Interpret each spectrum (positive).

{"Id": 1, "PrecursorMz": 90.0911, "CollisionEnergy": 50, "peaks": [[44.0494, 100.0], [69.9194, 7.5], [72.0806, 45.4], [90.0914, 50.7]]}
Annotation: Ion C4H12NO+, likely [M+H]+ of C4H11NO; structure open. The spectrum may be mixed. Retention 9.5 min.
Annotated peaks: 44.0494 C2H6N+ (C2H6O lost); 72.0806 C4H10N+ (H2O lost); 90.0914 precursor
Possible structures for C4H11NO [M+H]+ (probability): Dimethylethanolamine, CN(C)CCO (41%); 2-(ethylamino)ethanol, CCNCCO (6%); something else (53%)

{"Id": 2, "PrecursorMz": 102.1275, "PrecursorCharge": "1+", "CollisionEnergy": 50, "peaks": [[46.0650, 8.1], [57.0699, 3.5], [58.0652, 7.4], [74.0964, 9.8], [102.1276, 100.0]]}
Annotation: Likely Triethylamine, CCN(CC)CC (C6H15N, [M+H]+). Class: Organonitrogen compounds. Retention 9.5 min.
Annotated peaks: 46.0650 C2H8N+ (C4H8 lost); 57.0699 C4H9+ (C2H7N lost); 58.0652 C3H8N+ (C3H8 lost); 74.0964 C4H12N+ (C2H4 lost); 102.1276 precursor
Possible structures for C6H15N [M+H]+ (probability): Triethylamine, CCN(CC)CC (71%); something else (29%)

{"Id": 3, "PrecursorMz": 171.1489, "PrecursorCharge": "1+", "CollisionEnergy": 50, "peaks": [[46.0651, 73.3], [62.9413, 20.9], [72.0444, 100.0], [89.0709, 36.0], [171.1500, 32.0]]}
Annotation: Ion C9H19N2O+, likely [M+H]+ of C9H18N2O; structure open. Class: Organic carbonic acids and derivatives. Retention 9.5 min.
Annotated peaks: 46.0651 C2H8N+; 72.0444 C3H6NO+ (C6H13N lost); 89.0709 C3H9N2O+ (C6H10 lost); 171.1500 precursor
Possible structures for C9H18N2O [M+H]+ (probability): 3-Cyclohexyl-1,1-dimethylurea, CN(C)C(=O)NC1CCCCC1 (16%); something else (84%)

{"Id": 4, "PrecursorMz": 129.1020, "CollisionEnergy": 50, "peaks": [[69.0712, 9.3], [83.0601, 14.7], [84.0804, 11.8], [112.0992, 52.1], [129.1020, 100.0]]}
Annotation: Ion C6H13N2O+, likely [M+H]+ of C6H12N2O; structure open. Retention 9.5 min.
Annotated peaks: 83.0601 C4H7N2+ (C2H6O lost); 84.0804 C5H10N+ (CH3NO lost); 129.1020 precursor
Possible structures for C6H12N2O [M+H]+ (probability): N-(3,4,5,6-tetrahydro-2H-azepin-7-yl)hydroxylamine, ONC1=NCCCCC1 (15%); NC1CCCCNC1=O (8%); N'-hydroxyhex-3-enimidamide, CCC=CCC(N)=NO (5%); something else (72%)

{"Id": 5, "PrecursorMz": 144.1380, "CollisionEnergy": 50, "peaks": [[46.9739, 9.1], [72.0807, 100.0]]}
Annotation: Ion C8H18NO+, likely [M+H]+ of C8H17NO; structure open. The spectrum may be mixed. Retention 9.5 min.
Annotated peaks: 72.0807 C4H10N+ (C4H8O lost)

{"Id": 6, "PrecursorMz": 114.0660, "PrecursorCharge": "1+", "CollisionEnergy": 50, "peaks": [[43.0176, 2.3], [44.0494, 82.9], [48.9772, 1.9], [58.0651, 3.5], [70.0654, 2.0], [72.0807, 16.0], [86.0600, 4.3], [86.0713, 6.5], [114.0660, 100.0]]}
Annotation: Likely Creatinine, CN1CC(=O)NC1=N (C4H7N3O, [M+H]+). Class: Carboxylic acids and derivatives. Retention 9.5 min.
Annotated peaks: 44.0494 C2H6N+ (C2H2N2O lost); 58.0651 C3H8N+ (CN2O lost); 86.0713 C3H8N3+ (CO lost); 114.0660 precursor
Possible structures for C4H7N3O [M+H]+ (probability): Creatinine, CN1CC(=O)NC1=N (87%); something else (13%)

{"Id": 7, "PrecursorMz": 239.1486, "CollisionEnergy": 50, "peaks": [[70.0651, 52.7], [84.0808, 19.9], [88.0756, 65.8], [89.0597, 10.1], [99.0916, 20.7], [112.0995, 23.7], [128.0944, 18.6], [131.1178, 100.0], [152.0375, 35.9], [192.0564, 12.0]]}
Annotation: Low-mass fragments fit 131.1178 C6H15N2O+, 99.0916 C5H11N2+, 89.0597 C4H9O2+, 88.0756 C4H10NO+, 84.0808 C5H10N+, 70.0651 C4H8N+. Commonly read as 84.0808 (lysine or pipecolate immonium), 70.0651 (proline immonium), though other structures fit. The spectrum may be mixed. Retention 9.5 min.

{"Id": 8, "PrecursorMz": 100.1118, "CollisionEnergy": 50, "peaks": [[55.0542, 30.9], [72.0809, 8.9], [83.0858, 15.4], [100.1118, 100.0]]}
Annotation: Ion C6H14N+, likely [M+H]+ of C6H13N; structure open. Class: Organonitrogen compounds. Retention 9.5 min.
Annotated peaks: 55.0542 C4H7+ (C2H7N lost); 72.0809 C4H10N+ (C2H4 lost); 83.0858 C6H11+ (NH3 lost); 100.1118 precursor
Possible structures for C6H13N [M+H]+ (probability): Cyclohexylamine, NC1CCCCC1 (12%); 2,2,3,3-tetramethylaziridine, CC1(C)NC1(C)C (4%); something else (84%)

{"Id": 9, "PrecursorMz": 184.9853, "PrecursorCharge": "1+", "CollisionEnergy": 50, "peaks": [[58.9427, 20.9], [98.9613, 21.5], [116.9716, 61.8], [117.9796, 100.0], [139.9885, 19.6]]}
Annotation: Reads as inorganic or metal-containing ion. Retention 9.5 min.

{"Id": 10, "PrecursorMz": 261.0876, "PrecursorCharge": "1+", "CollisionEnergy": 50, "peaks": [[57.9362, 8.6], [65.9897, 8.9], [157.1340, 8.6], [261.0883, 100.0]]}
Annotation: Composition C8H18N2NaO4S+; not identified further. A better scan would help confirm this. Retention 9.5 min.

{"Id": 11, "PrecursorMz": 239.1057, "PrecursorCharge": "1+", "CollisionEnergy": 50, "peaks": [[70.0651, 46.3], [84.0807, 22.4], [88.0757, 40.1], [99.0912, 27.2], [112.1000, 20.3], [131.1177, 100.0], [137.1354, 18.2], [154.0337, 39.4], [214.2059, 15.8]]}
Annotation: Likely 4-(2-Hydroxyethyl)-1-piperazineethanesulfonic acid, O=S(=O)(O)CCN1CCN(CCO)CC1 (C8H18N2O4S, [M+H]+). Class: Diazinanes. Retention 9.5 min.
Annotated peaks: 70.0651 C4H8N+; 84.0807 C5H10N+; 88.0757 C4H10NO+; 99.0912 C5H11N2+; 131.1177 C6H15N2O+
Possible structures for C8H18N2O4S [M+H]+ (probability): 4-(2-Hydroxyethyl)-1-piperazineethanesulfonic acid, O=S(=O)(O)CCN1CCN(CCO)CC1 (80%); something else (20%)

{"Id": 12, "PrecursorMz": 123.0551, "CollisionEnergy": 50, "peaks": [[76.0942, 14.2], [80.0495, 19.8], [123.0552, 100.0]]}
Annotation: Ion C6H7N2O+, likely [M+H]+ of C6H6N2O; structure open. A better scan would help confirm this. Retention 9.6 min.
Annotated peaks: 80.0495 C5H6N+ (HNCO lost); 123.0552 precursor
Possible structures for C6H6N2O [M+H]+ (probability): Nicotinamide, NC(=O)c1cccnc1 (39%); 4H-pyrrolo[1,2-e][1,2,5]oxadiazine, C1=NOc2cccn2C1 (12%); Isonicotinamide, NC(=O)c1ccncc1 (8%); something else (41%)

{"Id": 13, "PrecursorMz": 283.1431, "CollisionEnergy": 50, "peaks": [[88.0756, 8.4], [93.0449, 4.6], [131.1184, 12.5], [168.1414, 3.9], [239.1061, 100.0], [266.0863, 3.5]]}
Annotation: Low-mass fragments fit 88.0756 C4H10NO+. Formula candidates: C17H19N2O2+, score 0.30. Retention 9.6 min.

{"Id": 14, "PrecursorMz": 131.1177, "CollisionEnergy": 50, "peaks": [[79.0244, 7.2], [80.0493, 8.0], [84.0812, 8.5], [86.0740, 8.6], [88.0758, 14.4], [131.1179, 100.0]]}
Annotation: Composition C6H15N2O+; not identified further. Possibly formed in the source. Retention 9.6 min.

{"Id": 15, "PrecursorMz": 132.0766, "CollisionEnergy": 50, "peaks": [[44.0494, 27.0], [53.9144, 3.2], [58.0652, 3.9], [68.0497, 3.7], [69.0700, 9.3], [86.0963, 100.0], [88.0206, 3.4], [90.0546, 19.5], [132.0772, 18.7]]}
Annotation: Composition C4H10N3O2+; not identified further. Much of the strong signal is not assigned to this ion. The spectrum may be mixed. Retention 9.6 min.

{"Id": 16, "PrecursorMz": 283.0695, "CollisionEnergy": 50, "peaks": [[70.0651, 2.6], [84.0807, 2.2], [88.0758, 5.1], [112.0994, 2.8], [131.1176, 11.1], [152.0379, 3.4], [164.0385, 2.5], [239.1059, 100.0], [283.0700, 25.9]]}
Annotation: Low-mass fragments fit 131.1176 C6H15N2O+, 88.0758 C4H10NO+. The spectrum may be mixed. Retention 9.6 min.

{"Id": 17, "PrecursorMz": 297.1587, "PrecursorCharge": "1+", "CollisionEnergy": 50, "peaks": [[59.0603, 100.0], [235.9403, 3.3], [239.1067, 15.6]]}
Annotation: Tentative composition C18H21N2O2+. A better scan would help confirm this. Retention 9.6 min.
Annotated peaks: 59.0603 C2H7N2+; 239.1067 C16H15O2+ (C2H6N2 lost)

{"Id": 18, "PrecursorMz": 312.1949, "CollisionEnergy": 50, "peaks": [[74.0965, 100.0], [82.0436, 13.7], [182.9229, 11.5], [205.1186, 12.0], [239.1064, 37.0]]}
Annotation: Tentative composition C20H26NO2+. A better scan would help confirm this. Retention 9.6 min.
Annotated peaks: 74.0965 C4H12N+; 239.1064 C16H15O2+ (C4H11N lost)
Possible structures for C20H25NO2 [M+H]+ (probability): 4-(diethylamino)-2,2-diphenylbutanoic acid, CCN(CC)CCC(C(=O)O)(c1ccccc1)c1ccccc1 (12%); something else (88%)

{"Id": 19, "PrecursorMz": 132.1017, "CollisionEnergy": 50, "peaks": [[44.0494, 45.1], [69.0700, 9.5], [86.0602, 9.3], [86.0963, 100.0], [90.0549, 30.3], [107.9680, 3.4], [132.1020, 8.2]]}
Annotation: [M+H]+ of C6H13NO2; probably Leucine, CC(C)CC(N)C(=O)O or a near isomer. Class: Carboxylic acids and derivatives. Retention 9.6 min.
Annotated peaks: 44.0494 C2H6N+ (C4H8O2 lost); 69.0700 C5H9+ (CH5NO2 lost); 86.0602 C4H8NO+ (C2H6O lost); 86.0963 C5H12N+ (CH2O2 lost); 90.0549 C3H8NO2+ (C3H6 lost); 132.1020 precursor
Possible structures for C6H13NO2 [M+H]+ (probability): Leucine, CC(C)CC(N)C(=O)O (80%); something else (20%)

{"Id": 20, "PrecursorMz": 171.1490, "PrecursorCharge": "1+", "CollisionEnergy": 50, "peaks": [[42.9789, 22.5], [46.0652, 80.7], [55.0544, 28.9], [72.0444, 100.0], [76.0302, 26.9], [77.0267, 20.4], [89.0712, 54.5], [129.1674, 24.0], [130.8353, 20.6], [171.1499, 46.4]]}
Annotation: Likely 3-Cyclohexyl-1,1-dimethylurea, CN(C)C(=O)NC1CCCCC1 (C9H18N2O, [M+H]+). Class: Organic carbonic acids and derivatives. Retention 9.6 min.
Annotated peaks: 46.0652 C2H8N+; 55.0544 C4H7+; 72.0444 C3H6NO+ (C6H13N lost); 76.0302 C6H4+•; 89.0712 C3H9N2O+ (C6H10 lost); 171.1499 precursor
Possible structures for C9H18N2O [M+H]+ (probability): 3-Cyclohexyl-1,1-dimethylurea, CN(C)C(=O)NC1CCCCC1 (87%); something else (13%)

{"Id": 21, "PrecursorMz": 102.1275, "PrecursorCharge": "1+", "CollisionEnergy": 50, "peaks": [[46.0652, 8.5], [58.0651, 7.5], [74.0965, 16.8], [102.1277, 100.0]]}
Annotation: Likely Triethylamine, CCN(CC)CC (C6H15N, [M+H]+). Class: Organonitrogen compounds. Retention 9.6 min.
Annotated peaks: 46.0652 C2H8N+ (C4H8 lost); 58.0651 C3H8N+ (C3H8 lost); 74.0965 C4H12N+ (C2H4 lost); 102.1277 precursor
Possible structures for C6H15N [M+H]+ (probability): Triethylamine, CCN(CC)CC (71%); something else (29%)

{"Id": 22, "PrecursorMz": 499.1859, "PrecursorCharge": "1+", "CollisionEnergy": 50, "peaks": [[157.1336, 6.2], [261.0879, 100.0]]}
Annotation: Tentative composition C16H36N4NaO8S2+. Retention 9.6 min.
Annotated peaks: 157.1336 C8H17N2O+

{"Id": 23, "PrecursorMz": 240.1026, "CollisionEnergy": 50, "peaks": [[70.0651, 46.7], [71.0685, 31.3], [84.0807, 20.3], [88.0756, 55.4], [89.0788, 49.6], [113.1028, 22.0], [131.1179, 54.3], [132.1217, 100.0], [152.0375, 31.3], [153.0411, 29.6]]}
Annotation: Low-mass fragments fit 131.1179 C6H15N2O+, 88.0756 C4H10NO+, 84.0807 C5H10N+, 70.0651 C4H8N+. Commonly read as 84.0807 (lysine or pipecolate immonium), 70.0651 (proline immonium), though other structures fit. The spectrum may be mixed. Retention 9.6 min.

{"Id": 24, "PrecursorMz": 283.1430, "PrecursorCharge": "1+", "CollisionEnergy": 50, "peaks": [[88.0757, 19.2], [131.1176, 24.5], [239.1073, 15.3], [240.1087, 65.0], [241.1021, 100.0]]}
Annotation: Low-mass fragments fit 131.1176 C6H15N2O+, 88.0757 C4H10NO+. Retention 9.6 min.

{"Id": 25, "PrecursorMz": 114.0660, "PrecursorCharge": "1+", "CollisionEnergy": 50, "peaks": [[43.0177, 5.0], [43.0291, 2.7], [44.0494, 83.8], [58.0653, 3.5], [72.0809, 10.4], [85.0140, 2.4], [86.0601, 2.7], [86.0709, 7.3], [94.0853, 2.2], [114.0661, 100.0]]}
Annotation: Likely Creatinine, CN1CC(=O)NC1=N (C4H7N3O, [M+H]+). Class: Carboxylic acids and derivatives. Retention 9.6 min.
Annotated peaks: 43.0177 C2H3O+ (C2H5N3 lost); 44.0494 C2H6N+ (C2H2N2O lost); 58.0653 C3H8N+ (CN2O lost); 86.0709 C3H8N3+ (CO lost); 114.0661 precursor
Possible structures for C4H7N3O [M+H]+ (probability): Creatinine, CN1CC(=O)NC1=N (87%); something else (13%)

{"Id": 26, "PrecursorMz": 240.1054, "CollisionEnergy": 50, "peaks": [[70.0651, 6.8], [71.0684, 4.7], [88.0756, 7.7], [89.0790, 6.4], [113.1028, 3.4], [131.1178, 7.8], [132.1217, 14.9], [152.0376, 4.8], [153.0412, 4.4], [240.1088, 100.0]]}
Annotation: Low-mass fragments fit 88.0756 C4H10NO+, 70.0651 C4H8N+. Commonly read as 70.0651 (proline immonium), though other structures fit. The spectrum may be mixed. Retention 9.6 min.

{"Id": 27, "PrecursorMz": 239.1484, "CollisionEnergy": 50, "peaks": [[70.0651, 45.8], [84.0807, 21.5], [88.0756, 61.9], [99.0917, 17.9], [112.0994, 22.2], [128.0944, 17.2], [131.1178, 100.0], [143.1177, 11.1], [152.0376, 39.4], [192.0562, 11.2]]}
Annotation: Low-mass fragments fit 143.1177 C7H15N2O+, 131.1178 C6H15N2O+, 99.0917 C5H11N2+, 88.0756 C4H10NO+, 84.0807 C5H10N+, 70.0651 C4H8N+. Commonly read as 84.0807 (lysine or pipecolate immonium), 70.0651 (proline immonium), though other structures fit. The spectrum may be mixed. Retention 9.6 min.

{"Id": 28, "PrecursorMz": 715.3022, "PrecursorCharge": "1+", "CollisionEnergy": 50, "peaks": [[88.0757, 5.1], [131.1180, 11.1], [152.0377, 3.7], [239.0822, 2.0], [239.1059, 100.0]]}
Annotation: Low-mass fragments fit 131.1180 C6H15N2O+, 88.0757 C4H10NO+. Retention 9.6 min.

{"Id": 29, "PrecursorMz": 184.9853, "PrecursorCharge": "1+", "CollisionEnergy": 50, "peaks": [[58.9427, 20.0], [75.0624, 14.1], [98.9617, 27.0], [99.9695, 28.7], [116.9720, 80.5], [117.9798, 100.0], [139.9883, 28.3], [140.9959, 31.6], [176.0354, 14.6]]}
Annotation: Reads as inorganic or metal-containing ion. Retention 9.6 min.

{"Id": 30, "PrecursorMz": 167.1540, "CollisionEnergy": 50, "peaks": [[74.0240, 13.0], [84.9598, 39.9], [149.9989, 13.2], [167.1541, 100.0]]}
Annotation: Tentative composition C10H19N2+. Retention 9.6 min.

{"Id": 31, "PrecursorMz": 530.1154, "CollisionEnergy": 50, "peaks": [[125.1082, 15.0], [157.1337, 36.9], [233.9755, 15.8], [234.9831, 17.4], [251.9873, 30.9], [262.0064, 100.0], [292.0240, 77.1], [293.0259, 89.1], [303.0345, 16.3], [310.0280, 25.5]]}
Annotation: Low-mass fragments fit 157.1337 C8H17N2O+. Retention 9.6 min.

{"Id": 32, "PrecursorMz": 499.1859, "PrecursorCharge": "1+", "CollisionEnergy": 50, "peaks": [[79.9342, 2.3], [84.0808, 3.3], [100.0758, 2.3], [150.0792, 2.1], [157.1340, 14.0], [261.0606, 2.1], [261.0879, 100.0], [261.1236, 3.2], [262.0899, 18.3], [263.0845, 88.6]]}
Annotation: Tentative composition C16H36N4NaO8S2+. Retention 9.6 min.
Annotated peaks: 157.1340 C8H17N2O+

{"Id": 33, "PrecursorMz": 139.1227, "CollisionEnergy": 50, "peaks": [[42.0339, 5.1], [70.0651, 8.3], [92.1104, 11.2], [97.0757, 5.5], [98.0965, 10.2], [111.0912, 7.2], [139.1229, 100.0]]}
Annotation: Composition C8H15N2+; not identified further. Retention 9.6 min.
Annotated peaks: 42.0339 C2H4N+ (C6H11N lost); 70.0651 C4H8N+ (C4H7N lost); 97.0757 C5H9N2+ (C3H6 lost); 98.0965 C6H12N+ (C2H3N lost); 111.0912 C6H11N2+ (C2H4 lost); 139.1229 precursor

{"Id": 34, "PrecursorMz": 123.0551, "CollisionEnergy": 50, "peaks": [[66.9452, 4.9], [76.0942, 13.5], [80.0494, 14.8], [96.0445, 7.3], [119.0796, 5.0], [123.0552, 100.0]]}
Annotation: Tentatively Isonicotinamide, NC(=O)c1ccncc1 or a related isomer (C6H6N2O, [M+H]+). Retention 9.6 min.

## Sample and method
Organism or sample type: Homo sapiens (uninfected)
Acquired on: Thermo Orbitrap Exploris 240
Health: uninfected
Time: 8 h
Treatment: vehicle (DMSO)
Material: red blood cells
This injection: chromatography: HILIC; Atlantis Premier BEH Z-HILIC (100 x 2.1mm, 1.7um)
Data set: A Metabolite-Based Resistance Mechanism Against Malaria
